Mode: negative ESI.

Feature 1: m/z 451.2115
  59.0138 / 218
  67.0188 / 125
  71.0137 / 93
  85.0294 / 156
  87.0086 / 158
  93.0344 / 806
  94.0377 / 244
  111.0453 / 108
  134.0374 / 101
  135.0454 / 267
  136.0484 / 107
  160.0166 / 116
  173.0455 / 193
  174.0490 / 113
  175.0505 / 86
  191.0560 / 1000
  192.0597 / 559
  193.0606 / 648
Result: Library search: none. Formula: undetermined. By mass alone: 173.0455 C7H9O5-, 111.0453 C6H7O2-, 93.0344 C6H5O-, 87.0086 C3H3O3-, 85.0294 C4H5O2-, 71.0137 C3H3O2-, 67.0188 C4H3O-, 59.0138 C2H3O2-. Commonly read as 93.0344 (phenolate), though other structures fit. Collision energy 27.5.

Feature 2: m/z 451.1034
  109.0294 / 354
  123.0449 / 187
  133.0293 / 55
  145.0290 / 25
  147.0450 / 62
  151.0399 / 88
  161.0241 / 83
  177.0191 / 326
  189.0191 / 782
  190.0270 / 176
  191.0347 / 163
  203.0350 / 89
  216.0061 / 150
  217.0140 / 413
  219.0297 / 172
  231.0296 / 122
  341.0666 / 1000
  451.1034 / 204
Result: Ion C24H19O9-, likely [M-H]- of C24H20O9; structure open. Collision energy 27.5.
Chance of each structure for C24H20O9 [M-H]-: Cinchonain-Ib, O=C1CC(c2ccc(O)c(O)c2)c2c(cc(O)c3c2OC(c2ccc(O)c(O)c2)C(O)C3)O1, p=30%; cinchonain Id, O=C1CC(c2ccc(O)c(O)c2)c2c(O)cc3c(c2O1)CC(O)C(c1ccc(O)c(O)c1)O3, p=21%; O=C1CC(c2ccc(O)c(O)c2)c2c(cc3c(c2O)CC(O)C(c2ccc(O)c(O)c2)O3)O1, p=5%; not listed, p=44%
Peak formulas, by exact mass: 109.0294 C6H5O2-; 123.0449 C7H7O2-; 133.0293 C8H5O2-; 147.0450 C9H7O2-; 151.0399 C8H7O3-; 161.0241 C9H5O3-; 177.0191 C9H5O4-; 190.0270 C10H6O4-•; 191.0347 C10H7O4-; 203.0350 C11H7O4-; 219.0297 C11H7O5-; 231.0296 C12H7O5-; 341.0666 C18H13O7-; 451.1034 C24H19O9- (precursor)

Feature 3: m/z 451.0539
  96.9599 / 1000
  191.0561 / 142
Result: Best ion formula, uncertain: C16H19O13S-. Collision energy 27.5.
Chance of each structure for C16H20O13S [M-H]-: O=C(CC(OS(=O)(=O)O)c1ccc(O)c(O)c1)OC1CC(O)(C(=O)O)CC(O)C1O (in silico), p=11%; not listed, p=89%
Peak formulas, by exact mass: 96.9599 HO4S-; 191.0561 C7H11O6-

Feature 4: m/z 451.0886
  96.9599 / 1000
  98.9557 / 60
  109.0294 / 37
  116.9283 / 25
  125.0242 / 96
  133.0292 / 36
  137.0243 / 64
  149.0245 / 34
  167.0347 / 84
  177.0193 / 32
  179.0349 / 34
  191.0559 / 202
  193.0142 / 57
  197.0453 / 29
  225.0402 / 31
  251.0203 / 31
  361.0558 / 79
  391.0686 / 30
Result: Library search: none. Formula candidates: C21H23O7S2-, score 0.21. By mass alone: 125.0242 C6H5O3-. Collision energy 27.5.

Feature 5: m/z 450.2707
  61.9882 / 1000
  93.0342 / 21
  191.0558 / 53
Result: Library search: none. Formula candidates: C21H40NO9-, score 0.72. Collision energy 27.5.

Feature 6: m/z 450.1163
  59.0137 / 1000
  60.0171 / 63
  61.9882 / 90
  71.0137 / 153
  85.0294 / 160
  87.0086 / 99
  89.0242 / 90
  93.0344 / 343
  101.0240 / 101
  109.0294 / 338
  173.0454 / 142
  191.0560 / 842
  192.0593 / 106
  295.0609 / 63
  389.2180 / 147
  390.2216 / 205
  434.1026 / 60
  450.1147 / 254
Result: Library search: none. Formula candidates: C22H19F3NO6-, score 0.50. By mass alone: 173.0454 C7H9O5-, 109.0294 C6H5O2-, 101.0240 C4H5O3-, 93.0344 C6H5O-, 89.0242 C3H5O3-, 87.0086 C3H3O3-, 85.0294 C4H5O2-, 71.0137 C3H3O2-, 59.0137 C2H3O2-. Commonly read as 93.0344 (phenolate), though other structures fit. Collision energy 27.5.

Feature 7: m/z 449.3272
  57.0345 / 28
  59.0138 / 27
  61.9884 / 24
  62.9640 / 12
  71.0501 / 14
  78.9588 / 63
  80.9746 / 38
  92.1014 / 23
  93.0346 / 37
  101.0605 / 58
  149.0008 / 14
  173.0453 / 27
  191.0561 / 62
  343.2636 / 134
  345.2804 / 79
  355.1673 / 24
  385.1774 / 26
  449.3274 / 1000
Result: Best ion formula, uncertain: C27H45O5-. Collision energy 27.5.
Peak formulas, by exact mass: 57.0345 C3H5O-; 59.0138 C2H3O2-; 71.0501 C4H7O-; 93.0346 C6H5O-; 101.0605 C5H9O2-; 173.0453 C7H9O5-; 343.2636 C23H35O2-; 345.2804 C23H37O2-; 449.3274 C27H45O5- (precursor)

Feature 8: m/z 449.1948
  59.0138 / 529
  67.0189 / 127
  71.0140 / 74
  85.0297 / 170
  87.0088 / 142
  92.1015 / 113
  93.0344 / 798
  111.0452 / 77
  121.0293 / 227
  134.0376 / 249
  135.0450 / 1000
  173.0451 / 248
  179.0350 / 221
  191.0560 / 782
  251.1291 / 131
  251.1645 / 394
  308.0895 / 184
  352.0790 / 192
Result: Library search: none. Formula candidates: C27H29O6-, score 0.35; C19H33N2O8S-, score 0.10. By mass alone: 111.0452 C6H7O2-, 93.0344 C6H5O-, 87.0088 C3H3O3-, 85.0297 C4H5O2-, 71.0140 C3H3O2-, 67.0189 C4H3O-, 59.0138 C2H3O2-. Commonly read as 93.0344 (phenolate), though other structures fit. Collision energy 27.5.

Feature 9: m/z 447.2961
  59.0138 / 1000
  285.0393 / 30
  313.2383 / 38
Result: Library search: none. Formula candidates: C23H43O8-, score 0.65. By mass alone: 59.0138 C2H3O2-. Collision energy 27.5.

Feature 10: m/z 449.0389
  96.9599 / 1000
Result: Reads as inorganic or metal-containing ion. Collision energy 27.5.

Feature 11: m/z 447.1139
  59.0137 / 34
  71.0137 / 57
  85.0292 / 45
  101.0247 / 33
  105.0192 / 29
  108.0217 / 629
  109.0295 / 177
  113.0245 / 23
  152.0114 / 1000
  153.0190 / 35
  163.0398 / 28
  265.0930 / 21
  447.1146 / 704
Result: Tentatively O=C(O)c1cc(OC2OC(CO)C(O)C(O)C2OC2OCC(O)(CO)C2O)ccc1O or a related isomer (C18H24O13, [M-H]-). Collision energy 27.5.
Chance of each structure for C18H24O13 [M-H]-: O=C(O)c1cc(OC2OC(CO)C(O)C(O)C2OC2OCC(O)(CO)C2O)ccc1O, p=64%; not listed, p=36%
Peak formulas, by exact mass: 71.0137 C3H3O2-; 85.0292 C4H5O2-; 108.0217 C6H4O2-•; 109.0295 C6H5O2-; 152.0114 C7H4O4-•; 447.1146 C18H23O13- (precursor)

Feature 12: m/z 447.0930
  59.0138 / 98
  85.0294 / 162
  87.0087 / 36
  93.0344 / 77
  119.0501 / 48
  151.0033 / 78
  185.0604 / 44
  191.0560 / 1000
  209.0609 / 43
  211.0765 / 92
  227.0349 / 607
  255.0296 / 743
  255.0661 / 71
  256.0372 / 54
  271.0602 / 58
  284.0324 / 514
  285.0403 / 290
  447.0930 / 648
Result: Likely Kaempferol-3-O-glucoside, O=c1c(OC2OC(CO)C(O)C(O)C2O)c(-c2ccc(O)cc2)oc2cc(O)cc(O)c12 or a close isomer (C21H20O11, [M-H]-). Likely class: Flavonoids. Collision energy 27.5.
Chance of each structure for C21H20O11 [M-H]-: Kaempferol-3-O-glucoside, O=c1c(OC2OC(CO)C(O)C(O)C2O)c(-c2ccc(O)cc2)oc2cc(O)cc(O)c12, p=80%; not listed, p=20%
Peak formulas, by exact mass: 59.0138 C2H3O2-; 85.0294 C4H5O2-; 93.0344 C6H5O-; 119.0501 C8H7O-; 185.0604 C12H9O2-; 191.0560 C7H11O6-; 209.0609 C14H9O2-; 211.0765 C14H11O2-; 227.0349 C13H7O4-; 255.0661 C15H11O4-; 271.0602 C15H11O5-; 284.0324 C15H8O6-•; 285.0403 C15H9O6-; 447.0930 C21H19O11- (precursor)

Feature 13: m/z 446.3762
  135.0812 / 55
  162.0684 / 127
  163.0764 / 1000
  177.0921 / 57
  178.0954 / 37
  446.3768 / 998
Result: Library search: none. Formula candidates: C25H53NO3P-, score 0.29. By mass alone: 135.0812 C9H11O-. Collision energy 27.5.

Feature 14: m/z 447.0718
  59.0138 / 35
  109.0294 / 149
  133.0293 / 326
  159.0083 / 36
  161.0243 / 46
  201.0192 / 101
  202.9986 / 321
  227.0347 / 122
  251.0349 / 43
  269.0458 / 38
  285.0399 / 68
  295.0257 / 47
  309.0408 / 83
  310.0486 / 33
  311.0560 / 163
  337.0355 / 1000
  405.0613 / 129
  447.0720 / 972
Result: Ion C24H15O9-, likely [M-H]- of C24H16O9; structure open. Collision energy 27.5.
Peak formulas, by exact mass: 109.0294 C6H5O2-; 133.0293 C8H5O2-; 161.0243 C9H5O3-; 227.0347 C13H7O4-; 285.0399 C15H9O6-; 309.0408 C17H9O6-; 311.0560 C17H11O6-; 405.0613 C22H13O8- (loss of C2H2O); 447.0720 C24H15O9- (precursor)

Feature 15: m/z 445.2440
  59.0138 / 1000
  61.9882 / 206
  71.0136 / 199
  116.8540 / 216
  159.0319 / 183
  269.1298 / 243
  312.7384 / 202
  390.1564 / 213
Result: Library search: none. Formula candidates: C23H33N4O5-, score 0.08. By mass alone: 71.0136 C3H3O2-, 59.0138 C2H3O2-. Collision energy 27.5.

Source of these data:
Study organism: Nerium oleander
Mass spectrometer: Q Exactive
Dataset: Reference metabolome of Nerium oleander, several tissues, redundant spectra removed
